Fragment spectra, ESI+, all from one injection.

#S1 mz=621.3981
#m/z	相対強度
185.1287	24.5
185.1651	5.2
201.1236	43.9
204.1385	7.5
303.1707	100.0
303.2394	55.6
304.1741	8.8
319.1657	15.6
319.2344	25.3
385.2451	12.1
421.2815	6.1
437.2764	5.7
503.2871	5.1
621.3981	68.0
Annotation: Ion C31H53N6O7+, likely [M+H]+ of C31H52N6O7; structure open. Elutes at 3.2 min.
Fragment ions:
  185.1287 C9H17N2O2+
  185.1651 C10H21N2O+
  201.1236 C9H17N2O3+
  204.1385 C13H18NO+
  303.1707 C17H23N2O3+
  303.2394 C14H31N4O3+
  319.1657 C17H23N2O4+
  319.2344 C14H31N4O4+
  385.2451 C18H33N4O5+
  421.2815 C22H37N4O4+
  437.2764 C22H37N4O5+
  503.2871 C26H39N4O6+
  621.3981 C31H53N6O7+ precursor

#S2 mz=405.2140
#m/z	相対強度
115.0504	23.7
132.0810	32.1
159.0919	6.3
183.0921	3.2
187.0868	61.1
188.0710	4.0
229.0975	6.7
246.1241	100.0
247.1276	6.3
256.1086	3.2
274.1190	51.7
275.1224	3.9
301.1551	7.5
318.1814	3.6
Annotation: Tentatively CCC(C)C(NC(=O)C(Cc1c[nH]c2ccccc12)NC(=O)C(N)CO)C(=O)O or a related isomer (C20H28N4O5, [M+H]+). Likely class: Carboxylic acids and derivatives. Elutes at 3.2 min.
Fragment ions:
  115.0504 C4H7N2O2+
  132.0810 C9H10N+
  159.0919 C10H11N2+
  187.0868 C11H11N2O+
  188.0710 C11H10NO2+
  229.0975 C13H13N2O2+
  246.1241 C13H16N3O2+
  274.1190 C14H16N3O3+
  301.1551 C17H21N2O3+
Ranked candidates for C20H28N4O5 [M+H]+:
  14% CCC(C)C(NC(=O)C(Cc1c[nH]c2ccccc12)NC(=O)C(N)CO)C(=O)O
  10% CC(C)CC(NC(=O)C(Cc1c[nH]c2ccccc12)NC(=O)C(N)CO)C(=O)O
  76% not listed

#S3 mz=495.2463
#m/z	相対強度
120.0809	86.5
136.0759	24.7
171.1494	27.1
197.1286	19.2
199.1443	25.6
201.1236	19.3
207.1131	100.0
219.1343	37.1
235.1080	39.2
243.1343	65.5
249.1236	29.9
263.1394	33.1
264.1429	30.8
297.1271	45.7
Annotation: Fragments with one fitting formula: 171.1494 C9H19N2O+, 136.0759 C8H10NO+, 120.0809 C8H10N+. Commonly read as 136.0759 (tyrosine immonium), 120.0809 (phenylalanine immonium), though other structures fit. Elutes at 3.2 min.

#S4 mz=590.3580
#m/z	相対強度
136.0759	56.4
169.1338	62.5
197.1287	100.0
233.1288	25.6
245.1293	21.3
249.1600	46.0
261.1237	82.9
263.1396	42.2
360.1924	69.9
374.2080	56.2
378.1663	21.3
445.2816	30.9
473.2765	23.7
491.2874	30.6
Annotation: Fragments with one fitting formula: 169.1338 C9H17N2O+, 136.0759 C8H10NO+. Commonly read as 136.0759 (tyrosine immonium), though other structures fit. Elutes at 3.2 min.

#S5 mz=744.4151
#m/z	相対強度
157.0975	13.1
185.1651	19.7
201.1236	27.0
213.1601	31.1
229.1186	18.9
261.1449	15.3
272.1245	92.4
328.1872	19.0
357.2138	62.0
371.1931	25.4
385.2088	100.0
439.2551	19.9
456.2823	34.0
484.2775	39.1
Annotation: Tentative formulas, best first: C33H58N7O12+ 0.22. Fragments with one fitting formula: 157.0975 C7H13N2O2+. Elutes at 3.2 min.

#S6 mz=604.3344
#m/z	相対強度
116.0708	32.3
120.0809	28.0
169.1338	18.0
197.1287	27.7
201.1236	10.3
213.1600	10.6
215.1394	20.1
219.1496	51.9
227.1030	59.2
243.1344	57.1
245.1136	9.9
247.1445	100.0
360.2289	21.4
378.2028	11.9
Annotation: Ion formula probably C30H46N5O8+. Elutes at 3.2 min.
Fragment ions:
  116.0708 C5H10NO2+
  120.0809 C8H10N+
  169.1338 C9H17N2O+
  197.1287 C10H17N2O2+
  201.1236 C9H17N2O3+
  213.1600 C11H21N2O2+
  215.1394 C10H19N2O3+
  219.1496 C13H19N2O+
  227.1030 C10H15N2O4+
  243.1344 C11H19N2O4+
  245.1136 C10H17N2O5+
  247.1445 C14H19N2O2+
  360.2289 C20H30N3O3+
  378.2028 C19H28N3O5+

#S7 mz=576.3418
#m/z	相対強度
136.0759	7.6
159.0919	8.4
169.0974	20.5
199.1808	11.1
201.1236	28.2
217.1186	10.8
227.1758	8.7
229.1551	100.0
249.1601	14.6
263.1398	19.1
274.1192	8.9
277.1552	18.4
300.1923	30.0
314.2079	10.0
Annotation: Tentative formulas, best first: C28H51ClN3O7+ 0.19. Fragments with one fitting formula: 169.0974 C8H13N2O2+, 159.0919 C10H11N2+, 136.0759 C8H10NO+. Elutes at 3.2 min.

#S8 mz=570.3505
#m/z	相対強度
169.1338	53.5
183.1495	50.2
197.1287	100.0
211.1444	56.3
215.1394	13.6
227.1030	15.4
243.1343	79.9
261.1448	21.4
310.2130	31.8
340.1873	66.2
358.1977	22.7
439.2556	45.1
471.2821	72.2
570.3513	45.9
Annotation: Tentatively CC(C)CC(NC(=O)C(CC(C)C)NC(=O)C1CCCN1C(=O)C(N)C(C)C)C(=O)NC(CCC(=O)O)C(=O)O or a related isomer (C27H47N5O8, [M+H]+). Likely class: Polypeptides. Elutes at 3.2 min.
Fragment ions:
  169.1338 C9H17N2O+
  183.1495 C10H19N2O+
  197.1287 C10H17N2O2+
  211.1444 C11H19N2O2+
  215.1394 C10H19N2O3+
  227.1030 C10H15N2O4+
  243.1343 C11H19N2O4+
  261.1448 C11H21N2O5+
  310.2130 C16H28N3O3+
  340.1873 C16H26N3O5+
  358.1977 C16H28N3O6+
  439.2556 C21H35N4O6+
  471.2821 C22H39N4O7+
  570.3513 C27H48N5O8+ precursor

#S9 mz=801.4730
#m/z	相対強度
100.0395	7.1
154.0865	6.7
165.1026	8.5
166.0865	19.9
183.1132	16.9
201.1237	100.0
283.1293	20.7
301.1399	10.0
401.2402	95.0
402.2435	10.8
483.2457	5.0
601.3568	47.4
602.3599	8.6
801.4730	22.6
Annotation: Ion formula probably C36H65N8O12+. Elutes at 3.2 min.
Fragment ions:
  100.0395 C4H6NO2+
  154.0865 C8H12NO2+
  165.1026 C9H13N2O+
  166.0865 C9H12NO2+
  183.1132 C9H15N2O2+
  201.1237 C9H17N2O3+
  283.1293 C13H19N2O5+
  301.1399 C13H21N2O6+
  601.3568 C27H49N6O9+
  801.4730 C36H65N8O12+ precursor

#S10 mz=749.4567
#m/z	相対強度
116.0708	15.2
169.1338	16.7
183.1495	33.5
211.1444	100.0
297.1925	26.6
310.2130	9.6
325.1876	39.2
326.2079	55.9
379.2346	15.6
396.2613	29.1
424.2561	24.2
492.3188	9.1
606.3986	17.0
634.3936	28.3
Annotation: Ion formula probably C36H61N8O9+. Elutes at 3.2 min.
Fragment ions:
  116.0708 C5H10NO2+
  169.1338 C9H17N2O+
  183.1495 C10H19N2O+
  211.1444 C11H19N2O2+
  297.1925 C14H25N4O3+
  310.2130 C16H28N3O3+
  325.1876 C15H25N4O4+
  326.2079 C16H28N3O4+
  396.2613 C19H34N5O4+
  424.2561 C20H34N5O5+
  606.3986 C30H52N7O6+

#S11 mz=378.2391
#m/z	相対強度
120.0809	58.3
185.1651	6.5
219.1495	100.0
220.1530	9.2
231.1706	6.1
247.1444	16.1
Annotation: Tentatively Phe-Leu-Val, CC(C)CC(NC(=O)C(N)Cc1ccccc1)C(=O)NC(C(=O)O)C(C)C or a related isomer (C20H31N3O4, [M+H]+). Elutes at 3.3 min.
Fragment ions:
  120.0809 C8H10N+
  185.1651 C10H21N2O+
  219.1495 C13H19N2O+
  231.1706 C11H23N2O3+
  247.1444 C14H19N2O2+

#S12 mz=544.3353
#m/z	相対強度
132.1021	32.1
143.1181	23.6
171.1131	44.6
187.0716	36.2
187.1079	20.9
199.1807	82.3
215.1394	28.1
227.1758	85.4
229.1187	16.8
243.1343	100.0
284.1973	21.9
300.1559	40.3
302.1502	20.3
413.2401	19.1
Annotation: Fragments with one fitting formula: 171.1131 C8H15N2O2+, 143.1181 C7H15N2O+, 132.1021 C6H14NO2+. Elutes at 3.3 min.

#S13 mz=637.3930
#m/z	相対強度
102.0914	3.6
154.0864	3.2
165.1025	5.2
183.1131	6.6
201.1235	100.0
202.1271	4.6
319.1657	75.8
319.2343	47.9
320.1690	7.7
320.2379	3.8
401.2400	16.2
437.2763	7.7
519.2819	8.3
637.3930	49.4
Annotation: [M+H]+ of C31H52N6O8; best candidate, uncertain: legonoxamine A, NCCCCCN(O)C(=O)CCC(=O)NCCCCCN(O)C(=O)CCC(=O)NCCCCCN(O)C(=O)Cc1ccccc1. Likely class: Benzene and substituted derivatives. Elutes at 3.3 min.
Fragment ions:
  165.1025 C9H13N2O+
  183.1131 C9H15N2O2+
  201.1235 C9H17N2O3+
  319.1657 C17H23N2O4+
  319.2343 C14H31N4O4+
  401.2400 C18H33N4O6+
  437.2763 C22H37N4O5+
  519.2819 C26H39N4O7+
  637.3930 C31H53N6O8+ precursor
Ranked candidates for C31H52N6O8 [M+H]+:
  56% legonoxamine A, NCCCCCN(O)C(=O)CCC(=O)NCCCCCN(O)C(=O)CCC(=O)NCCCCCN(O)C(=O)Cc1ccccc1
  44% not listed

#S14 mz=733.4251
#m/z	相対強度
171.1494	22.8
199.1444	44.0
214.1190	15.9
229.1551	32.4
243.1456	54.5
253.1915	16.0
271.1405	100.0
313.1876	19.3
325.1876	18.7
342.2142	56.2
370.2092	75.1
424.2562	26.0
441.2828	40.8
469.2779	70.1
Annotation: Ion formula probably C35H57N8O9+. Elutes at 3.3 min.
Fragment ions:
  171.1494 C9H19N2O+
  199.1444 C10H19N2O2+
  214.1190 C9H16N3O3+
  229.1551 C11H21N2O3+
  243.1456 C10H19N4O3+
  253.1915 C14H25N2O2+
  271.1405 C11H19N4O4+
  313.1876 C14H25N4O4+
  325.1876 C15H25N4O4+
  342.2142 C15H28N5O4+
  370.2092 C16H28N5O5+
  424.2562 C20H34N5O5+
  441.2828 C20H37N6O5+
  469.2779 C21H37N6O6+

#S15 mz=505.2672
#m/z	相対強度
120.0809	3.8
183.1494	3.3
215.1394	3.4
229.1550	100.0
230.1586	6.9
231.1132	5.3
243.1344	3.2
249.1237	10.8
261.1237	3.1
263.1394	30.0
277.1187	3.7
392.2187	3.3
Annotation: Ion formula probably C25H37N4O7+. This ion alone may not settle the call. Elutes at 3.3 min.
Fragment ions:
  229.1550 C11H21N2O3+
  231.1132 C13H15N2O2+
  249.1237 C13H17N2O3+
  263.1394 C14H19N2O3+

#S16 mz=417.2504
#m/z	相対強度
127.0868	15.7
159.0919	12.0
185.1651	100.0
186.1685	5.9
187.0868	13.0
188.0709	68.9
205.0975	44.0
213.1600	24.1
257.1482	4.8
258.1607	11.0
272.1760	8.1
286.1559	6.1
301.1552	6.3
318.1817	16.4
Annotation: Tentatively CC(C)CC(NC(=O)C(N)C(C)C)C(=O)NC(Cc1c[nH]c2ccccc12)C(=O)O or a related isomer (C22H32N4O4, [M+H]+). Elutes at 3.3 min.
Fragment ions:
  127.0868 C6H11N2O+
  159.0919 C10H11N2+
  185.1651 C10H21N2O+
  187.0868 C11H11N2O+
  188.0709 C11H10NO2+
  205.0975 C11H13N2O2+
  213.1600 C11H21N2O2+
  258.1607 C15H20N3O+
  272.1760 C16H22N3O+
  286.1559 C16H20N3O2+
  301.1552 C17H21N2O3+
  318.1817 C17H24N3O3+

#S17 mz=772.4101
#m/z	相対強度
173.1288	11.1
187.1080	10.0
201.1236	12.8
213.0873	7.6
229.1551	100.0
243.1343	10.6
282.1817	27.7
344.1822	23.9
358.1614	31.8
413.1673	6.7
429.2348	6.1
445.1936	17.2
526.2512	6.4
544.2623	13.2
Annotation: Fragments with one fitting formula: 173.1288 C8H17N2O2+. Elutes at 3.3 min.

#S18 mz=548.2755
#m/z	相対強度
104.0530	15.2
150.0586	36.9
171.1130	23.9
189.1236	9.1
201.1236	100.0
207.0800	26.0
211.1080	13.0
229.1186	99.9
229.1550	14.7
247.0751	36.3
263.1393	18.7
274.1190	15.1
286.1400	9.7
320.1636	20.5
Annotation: Ion formula probably C23H42N5O8S+. Elutes at 3.3 min.
Fragment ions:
  104.0530 C4H10NS+
  150.0586 C5H12NO2S+
  171.1130 C8H15N2O2+
  189.1236 C8H17N2O3+
  201.1236 C9H17N2O3+
  211.1080 C10H15N2O3+
  229.1186 C10H17N2O4+
  229.1550 C11H21N2O3+
  263.1393 C14H19N2O3+
  286.1400 C12H20N3O5+
  320.1636 C13H26N3O4S+

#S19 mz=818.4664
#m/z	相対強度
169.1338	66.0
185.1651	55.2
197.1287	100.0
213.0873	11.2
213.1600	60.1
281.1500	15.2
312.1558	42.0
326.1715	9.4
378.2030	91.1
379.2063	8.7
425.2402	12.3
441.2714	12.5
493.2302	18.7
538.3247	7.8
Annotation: Ion formula probably C40H64N7O11+. Elutes at 3.3 min.
Fragment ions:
  169.1338 C9H17N2O+
  185.1651 C10H21N2O+
  197.1287 C10H17N2O2+
  213.0873 C9H13N2O4+
  213.1600 C11H21N2O2+
  281.1500 C14H21N2O4+
  312.1558 C14H22N3O5+
  326.1715 C15H24N3O5+
  425.2402 C20H33N4O6+
  493.2302 C23H33N4O8+
  538.3247 C26H44N5O7+

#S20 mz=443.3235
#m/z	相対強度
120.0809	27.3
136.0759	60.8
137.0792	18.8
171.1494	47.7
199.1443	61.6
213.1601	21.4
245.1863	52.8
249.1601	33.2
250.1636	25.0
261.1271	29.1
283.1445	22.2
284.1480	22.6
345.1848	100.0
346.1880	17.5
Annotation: Ion C22H43N4O5+, likely [M+H]+ of C22H42N4O5; structure open. Elutes at 3.3 min.
Fragment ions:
  120.0809 C8H10N+
  136.0759 C8H10NO+
  171.1494 C9H19N2O+
  199.1443 C10H19N2O2+
  213.1601 C11H21N2O2+
  245.1863 C12H25N2O3+
  284.1480 C12H20N4O4+•

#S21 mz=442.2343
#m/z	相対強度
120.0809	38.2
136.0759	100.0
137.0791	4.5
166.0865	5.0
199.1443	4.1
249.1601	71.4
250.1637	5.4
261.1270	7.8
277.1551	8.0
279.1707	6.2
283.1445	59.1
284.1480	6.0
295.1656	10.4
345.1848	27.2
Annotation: Ion C24H32N3O5+, likely [M+H]+ of C24H31N3O5; structure open. Elutes at 3.4 min.
Fragment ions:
  120.0809 C8H10N+
  136.0759 C8H10NO+
  166.0865 C9H12NO2+
  199.1443 C10H19N2O2+
  249.1601 C14H21N2O2+
  261.1270 C19H17O+
  277.1551 C15H21N2O3+
  279.1707 C15H23N2O3+
  283.1445 C17H19N2O2+
  295.1656 C15H23N2O4+
  345.1848 C22H23N3O+•
Ranked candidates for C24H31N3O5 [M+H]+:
  9% Tyr-Phe-Leu, CC(C)CC(NC(=O)C(Cc1ccccc1)NC(=O)C(N)Cc1ccc(O)cc1)C(=O)O
  8% Phe-Tyr-Leu, CC(C)CC(NC(=O)C(Cc1ccc(O)cc1)NC(=O)C(N)Cc1ccccc1)C(=O)O
  6% Phe-Tyr-Ile, CCC(C)C(NC(=O)C(Cc1ccc(O)cc1)NC(=O)C(N)Cc1ccccc1)C(=O)O
  4% Tyr-Phe-Ile, CCC(C)C(NC(=O)C(Cc1ccccc1)NC(=O)C(N)Cc1ccc(O)cc1)C(=O)O
  73% not listed

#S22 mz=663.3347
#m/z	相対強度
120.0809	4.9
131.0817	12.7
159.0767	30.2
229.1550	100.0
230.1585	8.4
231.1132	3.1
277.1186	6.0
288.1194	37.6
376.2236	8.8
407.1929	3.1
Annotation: Fragments with one fitting formula: 159.0767 C6H11N2O3+, 131.0817 C5H11N2O2+. Elutes at 3.4 min.

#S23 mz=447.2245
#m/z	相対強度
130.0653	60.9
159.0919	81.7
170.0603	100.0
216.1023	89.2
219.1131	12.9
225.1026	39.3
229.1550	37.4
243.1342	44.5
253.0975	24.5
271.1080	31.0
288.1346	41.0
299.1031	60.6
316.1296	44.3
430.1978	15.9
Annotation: Ion C22H31N4O6+, likely [M+H]+ of C22H30N4O6; structure open. Elutes at 3.4 min.
Fragment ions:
  130.0653 C9H8N+
  159.0919 C10H11N2+
  170.0603 C11H8NO+
  216.1023 C13H14NO2+
  219.1131 C12H15N2O2+
  225.1026 C14H13N2O+
  229.1550 C11H21N2O3+
  243.1342 C11H19N2O4+
  253.0975 C15H13N2O2+
  271.1080 C15H15N2O3+
  288.1346 C15H18N3O3+
  299.1031 C16H15N2O4+
  316.1296 C16H18N3O4+
  430.1978 C22H28N3O6+
Ranked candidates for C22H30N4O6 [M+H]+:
  13% CC(C)CC(NC(=O)C(CCC(=O)O)NC(=O)C(N)Cc1c[nH]c2ccccc12)C(=O)O
  7% CCC(C)C(NC(=O)C(CCC(=O)O)NC(=O)C(N)Cc1c[nH]c2ccccc12)C(=O)O
  80% not listed

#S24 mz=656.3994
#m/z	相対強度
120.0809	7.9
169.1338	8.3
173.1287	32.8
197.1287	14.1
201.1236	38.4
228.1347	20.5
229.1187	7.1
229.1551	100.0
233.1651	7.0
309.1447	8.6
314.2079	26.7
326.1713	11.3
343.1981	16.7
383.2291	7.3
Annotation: Tentative formulas, best first: C30H54N7O9+ 0.14. Fragments with one fitting formula: 173.1287 C8H17N2O2+, 169.1338 C9H17N2O+, 120.0809 C8H10N+. Elutes at 3.4 min.

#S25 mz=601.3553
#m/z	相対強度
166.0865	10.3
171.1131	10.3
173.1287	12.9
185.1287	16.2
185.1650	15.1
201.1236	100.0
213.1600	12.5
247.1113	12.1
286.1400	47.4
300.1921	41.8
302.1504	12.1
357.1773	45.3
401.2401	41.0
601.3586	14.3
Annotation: Ion C27H49N6O9+, likely [M+H]+ of C27H48N6O9; structure open. Elutes at 3.4 min.
Fragment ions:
  166.0865 C9H12NO2+
  171.1131 C8H15N2O2+
  173.1287 C8H17N2O2+
  185.1287 C9H17N2O2+
  185.1650 C10H21N2O+
  201.1236 C9H17N2O3+
  213.1600 C11H21N2O2+
  247.1113 C18H15O+
  286.1400 C12H20N3O5+
  300.1921 C14H26N3O4+
  302.1504 C16H20N3O3+
  357.1773 C15H25N4O6+
  401.2401 C18H33N4O6+
  601.3586 C27H49N6O9+ precursor

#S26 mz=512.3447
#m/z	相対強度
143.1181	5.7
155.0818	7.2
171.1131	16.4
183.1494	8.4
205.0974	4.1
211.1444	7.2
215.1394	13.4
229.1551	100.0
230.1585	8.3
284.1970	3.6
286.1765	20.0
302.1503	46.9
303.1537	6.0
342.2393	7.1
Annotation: Ion formula probably C25H46N5O6+. Elutes at 3.4 min.
Fragment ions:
  143.1181 C7H15N2O+
  155.0818 C7H11N2O2+
  171.1131 C8H15N2O2+
  183.1494 C10H19N2O+
  205.0974 C11H13N2O2+
  211.1444 C11H19N2O2+
  215.1394 C10H19N2O3+
  229.1551 C11H21N2O3+
  286.1765 C13H24N3O4+
  342.2393 C17H32N3O4+

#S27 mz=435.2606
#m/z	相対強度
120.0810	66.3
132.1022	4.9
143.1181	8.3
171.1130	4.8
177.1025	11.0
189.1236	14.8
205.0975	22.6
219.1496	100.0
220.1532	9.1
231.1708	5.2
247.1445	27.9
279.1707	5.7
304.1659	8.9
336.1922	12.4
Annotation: Ion C22H35N4O5+, likely [M+H]+ of C22H34N4O5; structure open. Likely class: Polypeptides. This scan alone may not settle the call. Elutes at 3.4 min.
Fragment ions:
  120.0810 C8H10N+
  132.1022 C6H14NO2+
  143.1181 C7H15N2O+
  171.1130 C8H15N2O2+
  177.1025 C10H13N2O+
  189.1236 C8H17N2O3+
  205.0975 C11H13N2O2+
  219.1496 C13H19N2O+
  231.1708 C11H23N2O3+
  247.1445 C14H19N2O2+
  279.1707 C15H23N2O3+
  304.1659 C16H22N3O3+
  336.1922 C17H26N3O4+

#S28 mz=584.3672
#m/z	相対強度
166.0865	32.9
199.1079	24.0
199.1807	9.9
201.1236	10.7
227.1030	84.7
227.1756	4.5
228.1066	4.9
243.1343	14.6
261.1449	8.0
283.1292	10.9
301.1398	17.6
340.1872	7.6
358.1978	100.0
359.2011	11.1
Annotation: Fragments with one fitting formula: 166.0865 C9H12NO2+. Elutes at 3.4 min.

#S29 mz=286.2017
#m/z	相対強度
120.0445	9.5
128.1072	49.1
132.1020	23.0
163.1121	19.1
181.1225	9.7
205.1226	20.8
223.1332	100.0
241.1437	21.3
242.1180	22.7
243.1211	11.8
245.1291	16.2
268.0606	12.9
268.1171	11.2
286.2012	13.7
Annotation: Tentative formulas, best first: C15H28NO4+ 0.22. Neutral losses: C2H7N to 241.1437. Fragments with one fitting formula: 132.1020 C6H14NO2+, 128.1072 C7H14NO+. Elutes at 3.4 min.

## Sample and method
Species: Streptomyces sp.
MS platform: Q Exactive
Medium: ISP-2 agar
Extract: methanol
Time: 14 days
Method: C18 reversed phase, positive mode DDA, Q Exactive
Material: culture extract
Study: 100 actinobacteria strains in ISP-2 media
